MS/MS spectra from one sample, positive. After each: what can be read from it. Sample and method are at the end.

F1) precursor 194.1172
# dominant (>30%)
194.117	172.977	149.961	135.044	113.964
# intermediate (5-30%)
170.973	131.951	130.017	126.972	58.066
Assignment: Ion formula C11H16NO2+; adduct and structure open. A better scan would help confirm this. Some main peaks are unassigned, so the spectrum may be mixed. Retention 3.4 min.

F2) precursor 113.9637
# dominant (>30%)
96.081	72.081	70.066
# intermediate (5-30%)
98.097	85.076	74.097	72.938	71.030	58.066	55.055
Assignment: No confident formula. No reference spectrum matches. Retention 3.4 min.

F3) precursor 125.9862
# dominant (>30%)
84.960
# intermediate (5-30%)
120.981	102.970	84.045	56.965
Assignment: Likely calcium adduct ion: CaC3H4NO2+. Retention 3.4 min.

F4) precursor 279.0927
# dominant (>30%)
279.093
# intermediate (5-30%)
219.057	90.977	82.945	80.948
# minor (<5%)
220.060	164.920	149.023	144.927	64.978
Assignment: Ion formula C18H16OP+; adduct and structure open. A better scan would help confirm this. Retention 3.4 min.

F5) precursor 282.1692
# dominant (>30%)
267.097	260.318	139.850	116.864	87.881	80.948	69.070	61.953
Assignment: Ion formula probably C15H24NO4+. A better scan would help confirm this. Retention 3.5 min.

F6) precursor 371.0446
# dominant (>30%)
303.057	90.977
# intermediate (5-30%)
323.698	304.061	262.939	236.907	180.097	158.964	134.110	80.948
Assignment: Reads as inorganic or metal-containing ion. A better scan would help confirm this. Retention 3.5 min.

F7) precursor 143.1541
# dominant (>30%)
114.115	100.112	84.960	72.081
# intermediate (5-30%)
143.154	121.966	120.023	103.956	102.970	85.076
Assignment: Likely formula C8H18N2 ([M+H]+, ion C8H19N2+). Retention 3.5 min.
Assigned peaks: 72.081 C4H10N+; 85.076 C4H9N2+; 100.112 C6H14N+; 143.154 C8H19N2+ (precursor)

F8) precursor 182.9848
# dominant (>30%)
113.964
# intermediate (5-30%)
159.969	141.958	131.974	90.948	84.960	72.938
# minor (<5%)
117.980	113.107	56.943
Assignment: Reads as inorganic or metal-containing ion. Retention 3.5 min.

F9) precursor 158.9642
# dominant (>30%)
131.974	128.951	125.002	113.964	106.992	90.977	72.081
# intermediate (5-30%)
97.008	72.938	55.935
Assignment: Reads as inorganic or metal-containing ion. A better scan would help confirm this. Retention 3.6 min.

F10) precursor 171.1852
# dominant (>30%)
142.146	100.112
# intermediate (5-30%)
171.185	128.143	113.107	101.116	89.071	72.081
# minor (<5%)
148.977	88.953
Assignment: Likely formula C10H22N2 ([M+H]+, ion C10H23N2+). Retention 3.6 min.
Assigned peaks: 72.081 C4H10N+; 100.112 C6H14N+; 113.107 C6H13N2+; 128.143 C8H18N+; 171.185 C10H23N2+ (precursor)
Candidates for C10H22N2 [M+H]+, with the chance of each: N,N,N',N'-tetraethylethene-1,2-diamine, CCN(C=CN(CC)CC)CC 0.17; not listed 0.83

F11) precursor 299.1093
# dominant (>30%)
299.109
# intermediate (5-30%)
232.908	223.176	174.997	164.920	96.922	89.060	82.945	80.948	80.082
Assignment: Ion formula C12H20NaO7+; adduct and structure open. Another ion of the same compound would help confirm this. Retention 3.6 min.

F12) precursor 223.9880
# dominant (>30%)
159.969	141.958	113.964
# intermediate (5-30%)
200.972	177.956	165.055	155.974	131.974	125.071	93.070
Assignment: Reads as inorganic or metal-containing ion. Retention 3.6 min.

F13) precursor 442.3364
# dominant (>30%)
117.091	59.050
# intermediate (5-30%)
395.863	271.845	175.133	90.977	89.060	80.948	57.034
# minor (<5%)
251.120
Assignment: Tentatively PPG (7), CC(O)COC(C)COC(C)COC(C)COC(C)COC(C)COC(C)CO (C21H44O8, [M+NH4]+). A better scan would help confirm this. Retention 3.7 min.
Assigned peaks: 57.034 C3H5O+; 59.050 C3H7O+; 89.060 C4H9O2+; 117.091 C6H13O2+; 175.133 C9H19O3+
Candidates for C21H44O8 [M+NH4]+, with the chance of each: PPG (7), CC(O)COC(C)COC(C)COC(C)COC(C)COC(C)COC(C)CO 0.66; not listed 0.34

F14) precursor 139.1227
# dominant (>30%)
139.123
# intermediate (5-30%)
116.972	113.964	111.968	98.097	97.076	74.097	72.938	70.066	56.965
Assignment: Ion formula probably C8H15N2+. This spectrum alone may not be enough to confirm it. Retention 3.7 min.

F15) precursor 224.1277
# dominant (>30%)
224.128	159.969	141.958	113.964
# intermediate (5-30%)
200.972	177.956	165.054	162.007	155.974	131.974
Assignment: Ion formula probably C12H18NO3+. This spectrum alone may not be enough to confirm it. Some main peaks are unassigned, so the spectrum may be mixed. Retention 3.7 min.

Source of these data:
Organism: Homo sapiens
MS platform: Q Exactive
Material: blood plasma
Dataset: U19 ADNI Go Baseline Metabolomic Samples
